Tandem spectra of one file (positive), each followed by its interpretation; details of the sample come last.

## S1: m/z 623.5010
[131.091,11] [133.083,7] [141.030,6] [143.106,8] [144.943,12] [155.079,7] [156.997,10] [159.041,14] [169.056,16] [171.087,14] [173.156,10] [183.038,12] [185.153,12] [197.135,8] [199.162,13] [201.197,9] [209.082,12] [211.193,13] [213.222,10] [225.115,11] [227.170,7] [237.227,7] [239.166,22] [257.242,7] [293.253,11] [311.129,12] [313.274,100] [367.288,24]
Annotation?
Ion formula C41H67O4+; adduct and structure open. A better scan would help confirm this. Observed at 44.3 min.

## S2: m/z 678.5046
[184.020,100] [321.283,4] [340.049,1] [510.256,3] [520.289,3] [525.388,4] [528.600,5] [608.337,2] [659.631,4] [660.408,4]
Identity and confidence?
Ion formula C36H73NO8P+; adduct and structure open. A better scan would help confirm this. Observed at 43.2 min.

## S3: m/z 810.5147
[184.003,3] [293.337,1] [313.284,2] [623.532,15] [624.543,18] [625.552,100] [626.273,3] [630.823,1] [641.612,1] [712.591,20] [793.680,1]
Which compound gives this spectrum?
Ion formula probably C44H75NO10P+. What was isolated is the M+2 isotope of that ion. Observed at 44.1 min.

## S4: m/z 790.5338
[91.054,49](C7H7+) [93.070,44](C7H9+) [95.085,56](C7H11+) [105.070,45](C8H9+) [107.085,23](C8H11+) [109.101,27](C8H13+) [117.070,52](C9H9+) [119.085,47](C9H11+) [129.070,39](C10H9+) [131.085,52](C10H11+) [133.101,33](C10H13+) [141.070,25](C11H9+) [143.085,33](C11H11+) [145.101,34](C11H13+) [155.085,25](C12H11+) [157.101,43](C12H13+) [169.101,39](C13H13+) [171.116,37](C13H15+) [183.117,24](C14H15+) [184.073,86](C5H15NO4P+) [197.132,31](C15H17+) [267.210,33](C20H27+) [291.210,28](C22H27+) [309.221,64](C22H29O+) [310.311,24](C20H40NO+) [341.304,100](C21H41O3+) [365.246,42] [649.515,25]
Best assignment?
Ion formula probably C45H77NO8P+. Observed at 43.6 min.

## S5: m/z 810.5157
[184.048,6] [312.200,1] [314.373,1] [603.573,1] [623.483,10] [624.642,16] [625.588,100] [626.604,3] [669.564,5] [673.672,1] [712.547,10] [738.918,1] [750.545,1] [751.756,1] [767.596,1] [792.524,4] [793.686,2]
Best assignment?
Ion formula probably C44H75NO10P+. What was isolated is the M+2 isotope of that ion. Observed at 43.0 min.

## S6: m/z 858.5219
[207.921,4] [282.982,5](C5H9NaO10P+) [363.275,1] [460.037,1] [549.359,1] [574.422,2] [576.655,1] [585.343,1] [598.533,2] [624.490,1] [651.527,11] [652.575,2] [673.543,100] [691.632,3] [717.655,1] [719.657,1] [760.505,15] [761.107,1] [761.880,2] [771.423,23](C41H65NaO10P+ (loss of C5H13N)) [773.574,1] [798.539,1] [840.438,2] [841.337,1]
Identity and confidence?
C46H78NNaO10P+; most likely C46H78NO10P as [M+Na]+. No structure assigned. Likely class: Glycerophospholipids. A better scan would help confirm this. Observed at 43.1 min.

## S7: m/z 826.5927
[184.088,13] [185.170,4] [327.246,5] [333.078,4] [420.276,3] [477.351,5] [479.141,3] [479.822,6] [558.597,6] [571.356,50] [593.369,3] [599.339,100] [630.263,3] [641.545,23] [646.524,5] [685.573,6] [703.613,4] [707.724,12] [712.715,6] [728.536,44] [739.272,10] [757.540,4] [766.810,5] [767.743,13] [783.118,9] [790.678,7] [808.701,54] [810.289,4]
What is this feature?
Ion formula probably C46H85NO9P+. A better scan would help confirm this. Observed at 43.2 min.

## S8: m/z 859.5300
[223.243,1] [269.133,1] [287.242,2] [313.334,5] [343.254,3] [398.258,2] [463.289,1] [547.373,1] [555.518,4] [599.523,100](C36H71O6+) [600.580,2] [674.615,17] [675.259,1] [761.505,26] [841.599,6]
Best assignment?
C45H80O13P+; most likely C45H79O13P as [M+H]+. No structure assigned. A better scan would help confirm this. Observed at 44.0 min.

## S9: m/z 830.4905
[91.054,4] [93.070,3] [95.085,5](C7H11+) [97.101,1] [105.070,3] [107.085,1] [109.101,3] [110.021,10](C3H5NNaO2+) [117.070,3] [119.085,3] [120.966,43] [123.117,1] [129.069,1] [131.085,4] [133.101,2] [145.101,2] [159.117,1] [176.991,1] [184.073,5] [207.998,100](C3H8NNaO6P+) [313.273,2] [415.221,3] [433.231,1] [487.221,2] [623.501,6] [645.485,14] [663.497,1] [689.507,1]
Identity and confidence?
C44H74NNaO10P+; most likely C44H74NO10P as [M+Na]+. No structure assigned. Observed at 43.1 min.

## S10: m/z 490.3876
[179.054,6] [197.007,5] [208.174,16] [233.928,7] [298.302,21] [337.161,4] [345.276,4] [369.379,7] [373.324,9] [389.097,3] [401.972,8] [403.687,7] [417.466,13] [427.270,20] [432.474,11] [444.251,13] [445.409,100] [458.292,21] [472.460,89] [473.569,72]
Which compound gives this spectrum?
Ion formula probably C30H52NO4+. A better scan would help confirm this. Observed at 42.7 min.

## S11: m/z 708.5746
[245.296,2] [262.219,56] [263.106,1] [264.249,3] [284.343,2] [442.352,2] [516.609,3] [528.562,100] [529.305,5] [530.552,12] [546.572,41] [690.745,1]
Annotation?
Ion formula probably C42H78NO7+. A better scan would help confirm this. Observed at 42.9 min.

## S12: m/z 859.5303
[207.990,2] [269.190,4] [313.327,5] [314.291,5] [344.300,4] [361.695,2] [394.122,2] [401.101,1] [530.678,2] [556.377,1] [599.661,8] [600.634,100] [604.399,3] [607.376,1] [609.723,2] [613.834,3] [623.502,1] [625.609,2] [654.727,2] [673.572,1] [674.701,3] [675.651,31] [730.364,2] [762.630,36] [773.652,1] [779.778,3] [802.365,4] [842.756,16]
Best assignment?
Ion formula probably C50H76NaO10+. Much of the strong signal is not assigned to this ion. Observed at 43.5 min.

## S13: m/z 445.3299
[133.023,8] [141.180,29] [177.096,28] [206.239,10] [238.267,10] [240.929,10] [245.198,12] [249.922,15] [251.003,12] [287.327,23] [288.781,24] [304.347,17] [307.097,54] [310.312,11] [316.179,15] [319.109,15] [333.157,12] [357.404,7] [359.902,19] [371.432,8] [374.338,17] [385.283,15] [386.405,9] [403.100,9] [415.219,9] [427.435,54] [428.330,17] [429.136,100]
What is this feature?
Ion formula probably C28H45O4+. A better scan would help confirm this. Much of the strong signal is not assigned to this ion. Observed at 42.8 min.

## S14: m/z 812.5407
[91.123,6] [110.921,6] [120.966,22] [132.941,6] [136.170,6] [143.811,6] [160.154,6] [184.073,100](C5H15NO4P+) [207.998,97] [261.272,6] [269.889,6] [339.305,7](C25H39+) [401.895,6] [605.546,25] [627.534,14](C41H71O4+) [653.978,6] [714.441,64]
Annotation?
Ion formula probably C44H79NO10P+. A better scan would help confirm this. Observed at 44.3 min.

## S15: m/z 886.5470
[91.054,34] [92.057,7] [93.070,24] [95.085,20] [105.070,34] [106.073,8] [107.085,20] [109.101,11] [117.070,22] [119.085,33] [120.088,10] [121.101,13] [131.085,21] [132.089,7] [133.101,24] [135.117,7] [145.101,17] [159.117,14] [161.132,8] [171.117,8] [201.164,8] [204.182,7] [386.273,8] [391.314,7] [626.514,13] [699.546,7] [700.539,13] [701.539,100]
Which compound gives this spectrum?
By mass alone: 171.117 C13H15+, 161.132 C12H17+, 159.117 C12H15+, 145.101 C11H13+, 135.117 C10H15+, 133.101 C10H13+, 131.085 C10H11+, 121.101 C9H13+, 119.085 C9H11+, 117.070 C9H9+, 109.101 C8H13+, 107.085 C8H11+, 105.070 C8H9+, 95.085 C7H11+, 93.070 C7H9+, 91.054 C7H7+. Often a marker: 91.054 (benzyl or tropylium); isomers are possible. Observed at 44.4 min.

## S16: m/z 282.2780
[95.085,12](C7H11+) [97.065,4](C6H9O+) [97.101,17](C7H13+) [100.076,7](C5H10NO+) [107.085,4](C8H11+) [109.101,9](C8H13+) [111.080,6](C7H11O+) [111.117,12](C8H15+) [114.091,12](C6H12NO+) [121.101,9](C9H13+) [123.117,6](C9H15+) [125.096,6](C8H13O+) [125.132,4](C9H17+) [128.107,10](C7H14NO+) [135.117,14](C10H15+) [139.112,5](C9H15O+) [142.122,7](C8H16NO+) [149.132,12](C11H17+) [153.127,4](C10H17O+) [156.138,5](C9H18NO+) [163.148,8] [170.154,4](C10H20NO+) [177.163,5] [184.169,4](C11H22NO+ (loss of C7H14)) [191.179,5] [247.242,38](C18H31+ (loss of H2O + NH3)) [265.252,33](C18H33O+ (loss of NH3)) [282.279,100](C18H36NO+ precursor)
Annotation?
A weak lead: FA 18:1 amide, C18H35NO, [M+H]+. Observed at 43.7 min.

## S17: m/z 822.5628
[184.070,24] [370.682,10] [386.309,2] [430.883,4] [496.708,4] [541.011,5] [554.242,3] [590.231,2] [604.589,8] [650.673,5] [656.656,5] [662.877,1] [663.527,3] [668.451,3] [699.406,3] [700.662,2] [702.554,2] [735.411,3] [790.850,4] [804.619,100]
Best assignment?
Ion formula probably C46H81NO9P+. A better scan would help confirm this. Much of the strong signal is not assigned to this ion. Observed at 43.4 min.

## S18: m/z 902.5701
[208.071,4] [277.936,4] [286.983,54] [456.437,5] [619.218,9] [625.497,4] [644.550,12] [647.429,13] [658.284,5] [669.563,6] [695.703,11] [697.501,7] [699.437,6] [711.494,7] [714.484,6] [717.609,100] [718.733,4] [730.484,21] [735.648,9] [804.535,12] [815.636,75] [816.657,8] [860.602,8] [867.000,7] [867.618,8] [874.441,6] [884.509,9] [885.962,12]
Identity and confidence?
Ion formula probably C47H85NO13P+. This ion alone may not settle the call. Observed at 44.4 min.

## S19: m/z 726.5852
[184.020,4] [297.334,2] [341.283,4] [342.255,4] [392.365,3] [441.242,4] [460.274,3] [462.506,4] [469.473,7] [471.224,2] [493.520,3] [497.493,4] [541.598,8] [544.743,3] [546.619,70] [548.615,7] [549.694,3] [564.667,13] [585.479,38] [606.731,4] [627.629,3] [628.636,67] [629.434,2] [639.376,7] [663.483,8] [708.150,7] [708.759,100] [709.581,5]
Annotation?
Ion formula probably C42H80NO8+. Much of the strong signal is not assigned to this ion. Observed at 42.9 min.

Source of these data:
Sample origin: Mus musculus
Instrument: LTQ Orbitrap Velos
Material: brain cortex
Time: 2 days
Treatment: West Nile virus E218A mutant
Strain: C57BL/6J
Method: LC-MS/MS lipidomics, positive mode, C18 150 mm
Extract: MPLEx chloroform/methanol, lipid phase
Title: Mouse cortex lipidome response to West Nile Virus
